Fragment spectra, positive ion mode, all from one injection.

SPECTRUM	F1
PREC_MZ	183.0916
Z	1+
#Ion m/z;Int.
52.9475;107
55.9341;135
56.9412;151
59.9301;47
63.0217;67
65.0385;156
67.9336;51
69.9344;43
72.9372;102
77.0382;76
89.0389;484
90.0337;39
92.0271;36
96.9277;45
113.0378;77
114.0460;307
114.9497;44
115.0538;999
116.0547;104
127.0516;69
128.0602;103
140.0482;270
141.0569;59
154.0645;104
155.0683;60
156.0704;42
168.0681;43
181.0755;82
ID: Main product ions: 154.0645 C11H8N+, 115.0538 C9H7+, 113.0378 C9H5+, 89.0389 C7H5+, 77.0382 C6H5+, 65.0385 C5H5+. Likely Harman, Cc1nccc2c1[nH]c1ccccc12 (C12H10N2, [M+H]+). Likely class: Harmala alkaloids. Estimated probability 0.77. Elutes at 7.2 min.
Ranked candidates for C12H10N2 [M+H]+: 0.77 Harman, Cc1nccc2c1[nH]c1ccccc12; 0.23 other

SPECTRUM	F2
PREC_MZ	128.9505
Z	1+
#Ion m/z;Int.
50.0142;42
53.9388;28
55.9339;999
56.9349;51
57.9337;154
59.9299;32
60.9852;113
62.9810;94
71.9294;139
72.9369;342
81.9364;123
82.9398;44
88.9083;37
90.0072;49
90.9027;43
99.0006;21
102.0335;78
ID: Reads as inorganic or metal-containing ion. Estimated probability 0.80. Elutes at 7.7 min.

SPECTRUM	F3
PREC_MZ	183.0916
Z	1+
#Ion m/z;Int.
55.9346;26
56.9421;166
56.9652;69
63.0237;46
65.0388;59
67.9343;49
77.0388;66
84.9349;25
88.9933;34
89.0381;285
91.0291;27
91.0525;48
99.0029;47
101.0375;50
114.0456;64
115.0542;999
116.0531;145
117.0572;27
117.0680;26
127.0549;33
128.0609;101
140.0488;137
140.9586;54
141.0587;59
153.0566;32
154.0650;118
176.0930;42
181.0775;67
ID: Candidate ion formulas, none certain: C12H11N2+ (score 0.91, explains 47%). If right, neutral C12H10N2, [M+H]+. If C12H11N2+: main product ions: 154.0650 C11H8N+, 140.0488 C10H6N+, 115.0542 C9H7+, 89.0381 C7H5+, 77.0388 C6H5+, 65.0388 C5H5+. Elutes at 6.9 min.

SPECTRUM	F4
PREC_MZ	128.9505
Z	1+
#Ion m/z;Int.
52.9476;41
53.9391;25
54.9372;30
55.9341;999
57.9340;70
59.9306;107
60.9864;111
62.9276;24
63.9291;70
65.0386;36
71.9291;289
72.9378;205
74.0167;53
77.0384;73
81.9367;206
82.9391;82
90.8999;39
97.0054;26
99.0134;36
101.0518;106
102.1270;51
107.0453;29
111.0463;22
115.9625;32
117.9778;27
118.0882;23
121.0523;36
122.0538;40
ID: Reads as inorganic or metal-containing ion. Estimated probability 0.80. Elutes at 7.7 min.

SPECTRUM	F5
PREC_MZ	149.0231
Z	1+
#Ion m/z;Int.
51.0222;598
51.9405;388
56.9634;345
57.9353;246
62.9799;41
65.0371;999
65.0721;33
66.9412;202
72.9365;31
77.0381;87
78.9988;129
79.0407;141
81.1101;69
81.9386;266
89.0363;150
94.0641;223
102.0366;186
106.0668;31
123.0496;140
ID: Ion formula C8H5O3+; adduct and structure open. This scan alone may not settle the call. Some main peaks are unassigned, so the spectrum may be mixed. Elutes at 7.4 min.

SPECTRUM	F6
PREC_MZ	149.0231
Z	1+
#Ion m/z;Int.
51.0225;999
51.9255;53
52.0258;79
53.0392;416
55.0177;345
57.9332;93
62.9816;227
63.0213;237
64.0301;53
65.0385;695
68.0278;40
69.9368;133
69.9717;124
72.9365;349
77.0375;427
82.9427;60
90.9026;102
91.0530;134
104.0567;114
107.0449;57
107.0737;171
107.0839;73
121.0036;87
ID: Assigned ions: 65.0385 C5H5+, 51.0225 C4H3+. Ion formula C8H5O3+; adduct and structure open. Elutes at 7.5 min.

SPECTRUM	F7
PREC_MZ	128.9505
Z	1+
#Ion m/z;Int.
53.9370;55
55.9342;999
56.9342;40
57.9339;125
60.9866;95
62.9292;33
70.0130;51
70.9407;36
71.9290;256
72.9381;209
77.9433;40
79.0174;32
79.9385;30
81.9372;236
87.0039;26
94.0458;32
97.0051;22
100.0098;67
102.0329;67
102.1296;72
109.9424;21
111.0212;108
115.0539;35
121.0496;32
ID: Reads as inorganic or metal-containing ion. Estimated probability 0.80. Elutes at 7.5 min.

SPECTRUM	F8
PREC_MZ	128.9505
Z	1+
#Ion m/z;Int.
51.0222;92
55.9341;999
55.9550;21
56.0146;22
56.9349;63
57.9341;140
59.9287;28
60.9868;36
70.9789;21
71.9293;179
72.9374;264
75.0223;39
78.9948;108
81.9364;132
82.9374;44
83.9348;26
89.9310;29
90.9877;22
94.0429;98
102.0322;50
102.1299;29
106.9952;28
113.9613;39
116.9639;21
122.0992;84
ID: Reads as inorganic or metal-containing ion. Estimated probability 0.80. Elutes at 7.1 min.

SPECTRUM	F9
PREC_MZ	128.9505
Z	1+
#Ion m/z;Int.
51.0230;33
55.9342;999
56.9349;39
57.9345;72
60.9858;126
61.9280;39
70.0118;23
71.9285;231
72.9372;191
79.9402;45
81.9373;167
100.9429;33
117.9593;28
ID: Reads as inorganic or metal-containing ion. Estimated probability 0.80. Elutes at 7.5 min.

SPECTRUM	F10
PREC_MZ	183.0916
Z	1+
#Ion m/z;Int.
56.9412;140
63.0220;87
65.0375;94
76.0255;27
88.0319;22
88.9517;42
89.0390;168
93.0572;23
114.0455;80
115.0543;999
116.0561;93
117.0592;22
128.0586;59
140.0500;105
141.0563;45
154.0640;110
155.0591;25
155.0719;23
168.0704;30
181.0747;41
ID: Best structure, with high confidence: Harman, Cc1nccc2c1[nH]c1ccccc12 (C12H10N2, [M+H]+). This scan alone may not settle the call. Estimated probability 0.93. Elutes at 6.6 min.
Ranked candidates for C12H10N2 [M+H]+: 0.93 Harman, Cc1nccc2c1[nH]c1ccccc12; 0.07 other

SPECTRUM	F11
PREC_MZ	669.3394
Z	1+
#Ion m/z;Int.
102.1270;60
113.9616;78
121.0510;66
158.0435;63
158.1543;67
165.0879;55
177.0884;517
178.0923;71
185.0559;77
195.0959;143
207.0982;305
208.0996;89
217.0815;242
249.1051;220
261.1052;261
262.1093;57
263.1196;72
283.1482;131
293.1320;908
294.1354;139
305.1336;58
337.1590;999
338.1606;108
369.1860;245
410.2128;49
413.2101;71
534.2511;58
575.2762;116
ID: Small ions: 158.1543 C9H20NO+, 102.1270 C6H16N+. Elutes at 7.4 min.

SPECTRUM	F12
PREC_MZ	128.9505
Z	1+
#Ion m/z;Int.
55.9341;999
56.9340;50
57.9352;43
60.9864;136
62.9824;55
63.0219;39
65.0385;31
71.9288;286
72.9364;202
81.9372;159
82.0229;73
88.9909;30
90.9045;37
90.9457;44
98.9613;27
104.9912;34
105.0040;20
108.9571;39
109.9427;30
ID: Reads as inorganic or metal-containing ion. Estimated probability 0.80. Elutes at 7.2 min.

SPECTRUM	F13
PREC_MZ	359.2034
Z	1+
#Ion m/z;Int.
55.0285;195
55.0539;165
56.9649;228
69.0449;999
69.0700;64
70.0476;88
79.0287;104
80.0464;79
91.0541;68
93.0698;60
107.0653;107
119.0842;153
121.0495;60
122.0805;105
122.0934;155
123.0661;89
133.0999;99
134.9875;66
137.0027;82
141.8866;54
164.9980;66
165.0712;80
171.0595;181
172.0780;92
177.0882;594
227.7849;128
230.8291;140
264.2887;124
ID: Tentative composition C14H27N6O5+. This spectrum alone may not be enough to confirm it. Estimated probability 0.62. Elutes at 6.8 min.

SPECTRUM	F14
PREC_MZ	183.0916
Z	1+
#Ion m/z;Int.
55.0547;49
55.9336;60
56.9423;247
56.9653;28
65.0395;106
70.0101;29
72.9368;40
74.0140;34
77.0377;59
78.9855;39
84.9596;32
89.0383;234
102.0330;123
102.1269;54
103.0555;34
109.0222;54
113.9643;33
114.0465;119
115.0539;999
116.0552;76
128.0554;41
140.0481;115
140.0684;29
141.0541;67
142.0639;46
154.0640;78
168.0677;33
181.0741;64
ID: Best structure, with high confidence: Harman, Cc1nccc2c1[nH]c1ccccc12 (C12H10N2, [M+H]+). This scan alone may not settle the call. Estimated probability 0.93. Elutes at 7.2 min.
Ranked candidates for C12H10N2 [M+H]+: 0.93 Harman, Cc1nccc2c1[nH]c1ccccc12; 0.07 other

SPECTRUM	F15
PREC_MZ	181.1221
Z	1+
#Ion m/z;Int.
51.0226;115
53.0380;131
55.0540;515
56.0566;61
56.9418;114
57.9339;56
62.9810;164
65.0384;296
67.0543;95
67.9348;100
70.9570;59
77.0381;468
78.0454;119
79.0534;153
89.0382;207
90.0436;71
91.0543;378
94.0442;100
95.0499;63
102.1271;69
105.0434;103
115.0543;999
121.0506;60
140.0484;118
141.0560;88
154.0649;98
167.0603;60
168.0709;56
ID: C11H17O2+; most likely C11H16O2 as [M+H]+. No structure assigned. Estimated probability 0.78. Elutes at 7.4 min.
Ranked candidates for C11H16O2 [M+H]+: 0.08 Dihydroactinidiolide, CC1(C)CCCC2(C)OC(=O)C=C12; 0.05 4-(4-methylpent-3-enyl)-2,3-dihydropyran-6-one, CC(C)=CCCC1=CC(=O)OCC1; 0.87 other

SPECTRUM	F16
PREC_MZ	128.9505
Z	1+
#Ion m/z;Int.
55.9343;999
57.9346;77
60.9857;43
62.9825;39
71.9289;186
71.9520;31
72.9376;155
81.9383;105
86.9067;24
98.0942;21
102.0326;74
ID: Reads as inorganic or metal-containing ion. Estimated probability 0.80. Elutes at 6.9 min.

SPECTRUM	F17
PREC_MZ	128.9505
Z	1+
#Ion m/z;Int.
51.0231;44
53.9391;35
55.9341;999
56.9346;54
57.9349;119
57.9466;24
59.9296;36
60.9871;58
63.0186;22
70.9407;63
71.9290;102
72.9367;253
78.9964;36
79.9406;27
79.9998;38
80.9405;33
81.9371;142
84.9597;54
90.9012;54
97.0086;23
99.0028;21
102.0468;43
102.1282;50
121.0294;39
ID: Reads as inorganic or metal-containing ion. Estimated probability 0.80. Elutes at 7.2 min.

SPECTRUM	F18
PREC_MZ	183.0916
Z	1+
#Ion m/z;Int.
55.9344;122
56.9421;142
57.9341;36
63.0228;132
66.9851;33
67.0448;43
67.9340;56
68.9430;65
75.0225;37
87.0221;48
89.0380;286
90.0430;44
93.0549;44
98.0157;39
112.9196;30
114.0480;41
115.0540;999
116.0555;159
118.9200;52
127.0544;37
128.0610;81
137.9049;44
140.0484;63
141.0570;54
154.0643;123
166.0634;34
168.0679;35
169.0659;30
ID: Best structure, with high confidence: Harman, Cc1nccc2c1[nH]c1ccccc12 (C12H10N2, [M+H]+). This scan alone may not settle the call. Estimated probability 0.93. Elutes at 7.1 min.
Ranked candidates for C12H10N2 [M+H]+: 0.93 Harman, Cc1nccc2c1[nH]c1ccccc12; 0.07 other

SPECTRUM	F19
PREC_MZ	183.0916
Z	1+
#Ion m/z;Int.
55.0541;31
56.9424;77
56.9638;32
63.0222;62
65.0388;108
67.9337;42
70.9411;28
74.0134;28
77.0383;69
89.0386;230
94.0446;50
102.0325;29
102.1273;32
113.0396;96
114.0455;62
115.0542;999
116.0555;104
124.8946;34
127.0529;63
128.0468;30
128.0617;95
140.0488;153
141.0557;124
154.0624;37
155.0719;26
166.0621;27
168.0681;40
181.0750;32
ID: Main product ions: 140.0488 C10H6N+, 115.0542 C9H7+, 89.0386 C7H5+, 77.0383 C6H5+, 65.0388 C5H5+, 63.0222 C5H3+. Likely Harman, Cc1nccc2c1[nH]c1ccccc12 (C12H10N2, [M+H]+). Likely class: Harmala alkaloids. Estimated probability 0.78. Elutes at 6.6 min.
Ranked candidates for C12H10N2 [M+H]+: 0.78 Harman, Cc1nccc2c1[nH]c1ccccc12; 0.22 other

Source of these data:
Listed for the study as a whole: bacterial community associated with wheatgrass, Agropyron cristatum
Instrument: Agilent iFunnel 6550 Q-ToF LC/MS System
Study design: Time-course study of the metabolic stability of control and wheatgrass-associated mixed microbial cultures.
Sample: material: mixed microbial culture
Data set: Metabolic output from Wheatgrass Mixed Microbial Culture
